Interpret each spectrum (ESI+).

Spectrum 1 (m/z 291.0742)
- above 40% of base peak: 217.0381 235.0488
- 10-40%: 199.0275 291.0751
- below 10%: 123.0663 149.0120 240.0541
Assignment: Likely metal adduct ion. (p = 0.58). Elutes at 3.0 min.

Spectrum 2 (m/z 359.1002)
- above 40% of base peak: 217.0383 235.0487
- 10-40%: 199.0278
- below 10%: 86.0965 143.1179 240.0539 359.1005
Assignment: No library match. Tentative formulas, best first: C13H19N4O6S+, score 0.18. Fragments with one fitting formula: 143.1179 C7H15N2O+, 86.0965 C5H12N+. Elutes at 3.0 min.

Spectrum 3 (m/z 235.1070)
- above 40% of base peak: 149.0742 200.0704 [C12H10NO2+ (loss of H2O + NH3)] 218.0810 [C12H12NO3+ (loss of NH3)]
- 10-40%: 95.0855 [C7H11+] 158.0812 [C7H12NO3+ (loss of C5H3N)] 174.0913 [C11H12NO+ (loss of CH3NO2)] 176.0709 [C10H10NO2+ (loss of C2H5NO)] 188.0712 [C11H10NO2+ (loss of CH5NO)] 189.1025 [C11H13N2O+ (loss of CH2O2)] 217.1588
- below 10%: 102.0372 114.0663 116.0706 [C5H10NO2+] 131.0638 146.0602 [C9H8NO+ (loss of C3H7NO2)] 149.0123 159.1169 162.0912 [C10H12NO+ (loss of C2H3NO2)] 164.9848 177.1277 179.1069 [C11H15O2+ (loss of CN2O)] 211.9404
Assignment: C12H15N2O3+; most likely C12H14N2O3 as [M+H]+. No structure assigned. (p = 0.86). Elutes at 3.0 min.
Chance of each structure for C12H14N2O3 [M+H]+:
- 5-Methoxytryptophan, COc1ccc2[nH]cc(CC(N)C(=O)O)c2c1 (20%)
- 2-amino-3-(4-methoxy-1H-indol-3-yl)propanoic acid, COc1cccc2[nH]cc(CC(N)C(=O)O)c12 (4%)
- 2-amino-4-(5-hydroxy-1H-indol-3-yl)butanoic acid, NC(CCc1c[nH]c2ccc(O)cc12)C(=O)O (4%)
- none of these (72%)

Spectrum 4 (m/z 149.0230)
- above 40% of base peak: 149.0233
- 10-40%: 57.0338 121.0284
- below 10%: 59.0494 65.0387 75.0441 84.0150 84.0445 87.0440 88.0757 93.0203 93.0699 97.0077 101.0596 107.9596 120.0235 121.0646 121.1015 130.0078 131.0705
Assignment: Tentative composition C8H5O3+. Elutes at 3.1 min.

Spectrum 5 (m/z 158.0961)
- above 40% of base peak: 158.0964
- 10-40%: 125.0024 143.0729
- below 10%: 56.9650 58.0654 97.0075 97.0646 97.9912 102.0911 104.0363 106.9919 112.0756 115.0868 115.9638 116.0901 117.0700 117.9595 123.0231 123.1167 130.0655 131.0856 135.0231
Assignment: Ion formula C11H12N+; adduct and structure open. Possibly formed in the source. Elutes at 3.1 min.

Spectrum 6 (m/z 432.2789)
- above 40% of base peak: 89.0596 [C4H9O2+ (piece *CCOCCO)] 133.0859 [C6H13O3+ (piece *CCOCCOCCO)]
- 10-40%: 177.1121 [C8H17O4+ (piece *CCOCCOCCOCCO)]
- below 10%: 87.0440 [C4H7O2+]
Assignment: [M+NH4]+ of C18H38O10, probably Nonaethylene glycol, OCCOCCOCCOCCOCCOCCOCCOCCOCCO. (p = 0.87). Elutes at 3.1 min.
Chance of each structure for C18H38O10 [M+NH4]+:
- Nonaethylene glycol, OCCOCCOCCOCCOCCOCCOCCOCCOCCO (87%)
- none of these (13%)

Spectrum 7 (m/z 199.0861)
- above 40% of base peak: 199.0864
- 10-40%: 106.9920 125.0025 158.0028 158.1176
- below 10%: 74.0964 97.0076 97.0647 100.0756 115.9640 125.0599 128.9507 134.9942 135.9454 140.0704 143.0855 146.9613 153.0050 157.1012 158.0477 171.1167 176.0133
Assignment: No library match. Formula: undetermined. Fragments with one fitting formula: 143.0855 C11H11+, 125.0599 C7H9O2+, 74.0964 C4H12N+. Elutes at 3.1 min.

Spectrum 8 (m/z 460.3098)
- above 40% of base peak: 89.0597 [C4H9O2+] 133.0860 [C6H13O3+]
- 10-40%: 72.0809 86.0963 177.1119 [C8H17O4+]
- below 10%: 70.0652 84.0809 129.1020 136.0754
Assignment: Tentative composition C20H46NO10+. (p = 0.88). Elutes at 3.1 min.

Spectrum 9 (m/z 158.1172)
- above 40% of base peak: 158.1175 [C8H16NO2+ precursor]
- 10-40%: 97.0647 [C6H9O+ (loss of C2H7NO)] 125.0025 135.0231
- below 10%: 55.0546 [C4H7+] 56.9651 58.0654 [C3H8N+] 69.0699 [C5H9+ (loss of C3H7NO2)] 95.0856 [C7H11+ (loss of CH5NO2)] 97.0076 97.1011 [C7H13+ (loss of CH3NO2)] 97.9912 102.0914 [C5H12NO+ (loss of C3H4O)] 104.0361 106.9920 115.0864 115.9638 116.0902 117.9593 123.0231 140.1069 [C8H14NO+ (loss of H2O)] 143.0731
Assignment: Ion formula C8H16NO2+; adduct and structure open. This scan alone may not settle the call. (p = 0.98). Elutes at 3.2 min.

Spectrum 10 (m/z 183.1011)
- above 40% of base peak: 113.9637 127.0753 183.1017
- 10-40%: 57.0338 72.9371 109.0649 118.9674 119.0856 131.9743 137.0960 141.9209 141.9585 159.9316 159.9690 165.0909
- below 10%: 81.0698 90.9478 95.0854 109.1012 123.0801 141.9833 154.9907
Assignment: Ion formula C10H15O3+; adduct and structure open. This scan alone may not settle the call. Some main peaks are unassigned, so the spectrum may be mixed. Elutes at 3.2 min.

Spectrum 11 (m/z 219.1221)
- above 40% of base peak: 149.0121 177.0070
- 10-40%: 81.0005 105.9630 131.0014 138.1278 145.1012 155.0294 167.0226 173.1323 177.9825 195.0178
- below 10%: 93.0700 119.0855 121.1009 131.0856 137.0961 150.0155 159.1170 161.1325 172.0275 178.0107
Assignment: Tentative composition C10H19O5+. Some main peaks are unassigned, so the spectrum may be mixed. Elutes at 3.2 min.

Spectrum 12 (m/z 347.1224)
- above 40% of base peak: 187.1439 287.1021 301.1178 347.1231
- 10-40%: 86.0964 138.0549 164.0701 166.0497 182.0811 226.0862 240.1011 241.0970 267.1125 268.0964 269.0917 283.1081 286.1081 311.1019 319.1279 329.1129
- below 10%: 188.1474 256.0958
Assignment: Likely calcium adduct ion: CaC17H24N2OCl+. (p = 0.57). Elutes at 3.2 min.

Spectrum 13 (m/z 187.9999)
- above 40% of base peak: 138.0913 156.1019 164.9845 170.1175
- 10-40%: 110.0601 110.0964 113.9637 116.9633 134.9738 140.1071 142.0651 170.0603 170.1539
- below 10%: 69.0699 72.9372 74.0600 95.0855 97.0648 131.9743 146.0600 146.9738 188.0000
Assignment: Likely iron adduct ion: FeC5H10NO3+. (p = 0.90). Elutes at 3.2 min.

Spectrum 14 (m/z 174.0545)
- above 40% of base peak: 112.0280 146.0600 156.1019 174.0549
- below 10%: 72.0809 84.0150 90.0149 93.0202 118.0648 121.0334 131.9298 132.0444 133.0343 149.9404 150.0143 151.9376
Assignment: Tentative composition C10H8NO2+. Elutes at 3.2 min.

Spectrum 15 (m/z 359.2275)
- above 40% of base peak: 86.0964 [C5H12N+] 200.1393 [C9H18N3O2+]
- 10-40%: 155.1181 [C8H15N2O+] 183.1130 [C9H15N2O2+]
- below 10%: 70.0653 [C4H8N+] 72.0808 [C4H10N+] 132.1015 [C6H14NO2+] 141.1017 [C7H13N2O+] 214.1076 [C10H16NO4+] 228.1341 [C10H18N3O3+] 255.1724
Assignment: [M+H]+ of C16H30N4O5; a weak lead is Asn-Ile-Leu, CCC(C)C(NC(=O)C(N)CC(N)=O)C(=O)NC(CC(C)C)C(=O)O or something close to it. (p = 0.52). Elutes at 3.2 min.

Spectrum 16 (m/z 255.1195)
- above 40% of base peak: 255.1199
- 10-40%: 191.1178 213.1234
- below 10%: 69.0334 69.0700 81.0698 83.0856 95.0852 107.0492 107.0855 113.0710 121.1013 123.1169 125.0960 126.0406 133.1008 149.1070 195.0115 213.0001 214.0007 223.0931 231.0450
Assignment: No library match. Formula: undetermined. Fragments with one fitting formula: 149.1070 C9H13N2+, 125.0960 C8H13O+, 123.1169 C9H15+, 95.0852 C7H11+, 83.0856 C6H11+, 81.0698 C6H9+, 69.0700 C5H9+, 69.0334 C4H5O+. Elutes at 3.2 min.

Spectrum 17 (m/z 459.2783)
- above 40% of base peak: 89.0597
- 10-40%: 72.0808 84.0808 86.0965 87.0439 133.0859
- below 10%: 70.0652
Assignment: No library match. Formula: undetermined. Fragments with one fitting formula: 133.0859 C6H13O3+, 89.0597 C4H9O2+, 87.0439 C4H7O2+, 86.0965 C5H12N+, 84.0808 C5H10N+, 72.0808 C4H10N+, 70.0652 C4H8N+. Often a marker: 133.0859 (polyethylene glycol unit), 89.0597 (polyethylene glycol unit), 86.0965 (leucine or isoleucine immonium); isomers are possible. Elutes at 3.2 min.

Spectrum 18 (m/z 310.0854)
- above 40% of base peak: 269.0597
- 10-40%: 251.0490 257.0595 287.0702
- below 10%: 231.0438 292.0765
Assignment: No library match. Tentative formulas, best first: C21H12NO2+, score 0.86. Top candidate: [M+H]+ of C21H11NO2. Elutes at 3.2 min.

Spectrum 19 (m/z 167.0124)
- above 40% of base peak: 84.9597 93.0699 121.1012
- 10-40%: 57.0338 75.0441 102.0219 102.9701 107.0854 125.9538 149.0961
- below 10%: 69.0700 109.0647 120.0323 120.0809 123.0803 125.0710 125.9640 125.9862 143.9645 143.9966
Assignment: Likely inorganic or metal-containing ion. This scan alone may not settle the call. (p = 0.78). Elutes at 3.2 min.

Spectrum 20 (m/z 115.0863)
- above 40% of base peak: 115.0865 [C5H11N2O+ precursor]
- 10-40%: 58.0654 [C3H8N+ (loss of C2H3NO)] 87.0916 [C4H11N2+ (loss of CO)]
- below 10%: 56.0498 [C3H6N+ (loss of C2H5NO)]
Assignment: [M+H]+ of C5H10N2O; best candidate, uncertain: 1,3-Dimethyl-2-imidazolidinone, CN1CCN(C)C1=O. (p = 0.68). Elutes at 3.3 min.
Chance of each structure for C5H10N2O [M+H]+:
- 1,3-Dimethyl-2-imidazolidinone, CN1CCN(C)C1=O (68%)
- 1-methylpiperazin-2-one, CN1CCNCC1=O (7%)
- none of these (25%)

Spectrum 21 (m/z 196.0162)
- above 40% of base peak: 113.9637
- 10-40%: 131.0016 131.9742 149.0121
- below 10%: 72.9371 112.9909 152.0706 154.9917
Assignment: Likely iron adduct ion: FeC6H10N3O+. (p = 0.86). Elutes at 3.3 min.

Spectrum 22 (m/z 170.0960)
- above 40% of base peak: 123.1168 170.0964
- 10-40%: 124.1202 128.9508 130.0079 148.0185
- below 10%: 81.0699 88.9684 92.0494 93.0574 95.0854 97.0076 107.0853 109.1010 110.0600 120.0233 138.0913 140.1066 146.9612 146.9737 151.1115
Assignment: Tentative composition C12H12N+. This scan alone may not settle the call. Some main peaks are unassigned, so the spectrum may be mixed. Elutes at 3.3 min.

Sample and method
Organism or sample type: Pan troglodytes
Mass spectrometer: Q Exactive
Study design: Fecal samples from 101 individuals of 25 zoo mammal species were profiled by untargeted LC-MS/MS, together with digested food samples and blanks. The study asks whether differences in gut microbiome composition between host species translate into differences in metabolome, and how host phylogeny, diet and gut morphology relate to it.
Extract: 50% methanol
Method: LC-MS/MS, Q Exactive, DDA
Material: feces
Project: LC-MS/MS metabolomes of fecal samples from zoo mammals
Keywords: Feces
